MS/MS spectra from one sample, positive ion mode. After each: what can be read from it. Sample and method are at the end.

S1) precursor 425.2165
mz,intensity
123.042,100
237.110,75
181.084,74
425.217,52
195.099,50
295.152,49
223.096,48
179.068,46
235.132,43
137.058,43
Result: Likely formula C20H34O8 ([M+Na]+, ion C20H34NaO8+). RT 12.8 min.
Annotated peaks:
223.096: C12H15O4+
425.217: C20H34NaO8+ precursor

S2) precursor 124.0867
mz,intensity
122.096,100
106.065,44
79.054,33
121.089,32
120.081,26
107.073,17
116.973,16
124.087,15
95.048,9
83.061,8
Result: Tentative composition C6H10N3+. A better scan would help confirm this. Much of the strong signal is not assigned to this ion. RT 13.2 min.

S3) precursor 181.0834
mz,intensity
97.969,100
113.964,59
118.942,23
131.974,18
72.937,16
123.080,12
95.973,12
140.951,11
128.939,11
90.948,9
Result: Likely inorganic or metal-containing ion. RT 13.4 min.

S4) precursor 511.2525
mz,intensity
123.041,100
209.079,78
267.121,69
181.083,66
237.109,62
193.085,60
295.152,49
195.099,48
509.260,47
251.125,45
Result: Candidate ion formulas, none certain: C24H40NaO10+ (score 0.10, explains 95%). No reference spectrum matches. RT 13.1 min.

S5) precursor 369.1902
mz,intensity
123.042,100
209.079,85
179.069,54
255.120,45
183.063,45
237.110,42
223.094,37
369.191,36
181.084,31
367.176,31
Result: Likely formula C17H30O7 ([M+Na]+, ion C17H30NaO7+). A better scan would help confirm this. RT 12.6 min.
Annotated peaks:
179.069: C10H11O3+
223.094: C10H16NaO4+
369.191: C17H30NaO7+ precursor

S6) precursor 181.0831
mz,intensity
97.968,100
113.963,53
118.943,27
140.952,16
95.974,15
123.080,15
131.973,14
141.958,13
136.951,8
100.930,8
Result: Likely inorganic or metal-containing ion. RT 13.3 min.

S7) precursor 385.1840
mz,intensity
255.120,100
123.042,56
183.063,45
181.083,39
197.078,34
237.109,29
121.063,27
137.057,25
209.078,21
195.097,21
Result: Tentative composition C17H30NaO8+. RT 13.1 min.

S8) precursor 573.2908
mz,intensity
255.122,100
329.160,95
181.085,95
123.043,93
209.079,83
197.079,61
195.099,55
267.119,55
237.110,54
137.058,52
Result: Candidate ion formulas, none certain: C28H45O12+ (score 0.23, explains 96%). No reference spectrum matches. RT 12.9 min.

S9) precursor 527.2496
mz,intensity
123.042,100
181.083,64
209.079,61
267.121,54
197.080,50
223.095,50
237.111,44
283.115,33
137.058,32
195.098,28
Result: Candidate ion formulas, none certain: C26H39O11+ (score 0.30, explains 96%). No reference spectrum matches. RT 12.6 min.

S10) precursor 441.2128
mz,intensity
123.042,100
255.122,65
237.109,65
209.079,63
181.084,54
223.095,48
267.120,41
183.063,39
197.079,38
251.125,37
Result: Tentative composition C20H34NaO9+. A better scan would help confirm this. RT 12.6 min.

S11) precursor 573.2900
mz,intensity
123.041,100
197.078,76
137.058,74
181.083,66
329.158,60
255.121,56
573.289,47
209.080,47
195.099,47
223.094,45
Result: Candidate ion formulas, none certain: C26H46NaO12+ (score 0.08, explains 96%). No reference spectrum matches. RT 12.8 min.

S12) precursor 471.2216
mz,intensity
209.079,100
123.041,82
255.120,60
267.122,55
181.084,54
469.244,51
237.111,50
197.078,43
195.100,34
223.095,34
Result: Candidate ion formulas, none certain: C21H36NaO10+ (score 0.08, explains 94%). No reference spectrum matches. RT 13.0 min.

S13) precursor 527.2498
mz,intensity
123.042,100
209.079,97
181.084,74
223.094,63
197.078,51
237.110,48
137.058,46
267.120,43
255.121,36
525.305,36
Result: Candidate ion formulas, none certain: C26H39O11+ (score 0.14, explains 91%). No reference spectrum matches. RT 12.8 min.

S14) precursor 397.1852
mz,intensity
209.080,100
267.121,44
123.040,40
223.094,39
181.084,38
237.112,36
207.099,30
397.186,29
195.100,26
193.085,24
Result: Likely formula C18H30O8 ([M+Na]+, ion C18H30NaO8+). A better scan would help confirm this. RT 12.7 min.
Annotated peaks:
193.085: C11H13O3+
397.186: C18H30NaO8+ precursor

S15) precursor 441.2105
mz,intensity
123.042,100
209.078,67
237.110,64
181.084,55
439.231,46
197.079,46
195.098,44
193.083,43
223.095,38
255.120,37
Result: Candidate ion formulas, none certain: C20H34NaO9+ (score 0.13, explains 95%). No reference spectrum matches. RT 13.1 min.

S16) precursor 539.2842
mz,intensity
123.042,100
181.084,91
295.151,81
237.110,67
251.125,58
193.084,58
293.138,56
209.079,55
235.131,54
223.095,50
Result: Candidate ion formulas, none certain: C26H44NaO10+ (score 0.12, explains 100%). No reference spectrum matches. RT 13.0 min.

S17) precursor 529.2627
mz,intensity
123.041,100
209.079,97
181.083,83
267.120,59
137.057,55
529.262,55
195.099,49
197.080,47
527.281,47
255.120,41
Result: Candidate ion formulas, none certain: C24H42NaO11+ (score 0.09, explains 95%). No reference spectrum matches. RT 13.1 min.

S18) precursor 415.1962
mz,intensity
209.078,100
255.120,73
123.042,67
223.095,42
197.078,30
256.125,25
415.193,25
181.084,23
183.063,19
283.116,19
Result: Tentative composition C18H32NaO9+. This ion alone may not settle the call. RT 12.9 min.
Annotated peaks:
197.078: C8H14NaO4+
283.116: C12H20NaO6+
415.193: C18H32NaO9+ precursor

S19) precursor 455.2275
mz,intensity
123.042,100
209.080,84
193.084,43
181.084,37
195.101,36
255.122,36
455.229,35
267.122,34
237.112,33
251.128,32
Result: Likely formula C21H36O9 ([M+Na]+, ion C21H36NaO9+). RT 12.8 min.
Annotated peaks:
251.128: C14H19O4+
267.122: C14H19O5+

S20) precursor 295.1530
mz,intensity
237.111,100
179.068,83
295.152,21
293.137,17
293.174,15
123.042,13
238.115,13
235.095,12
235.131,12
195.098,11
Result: Tentative composition C14H24NaO5+. RT 12.9 min.

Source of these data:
Species: Homo sapiens
MS platform: maXis
Sample metadata: material: feces (swab extract); method: C18 RP-UHPLC, positive ESI, Bruker maXis Impact HD; extract: 90% ethanol, resuspended in 50% methanol
Project: feeding study
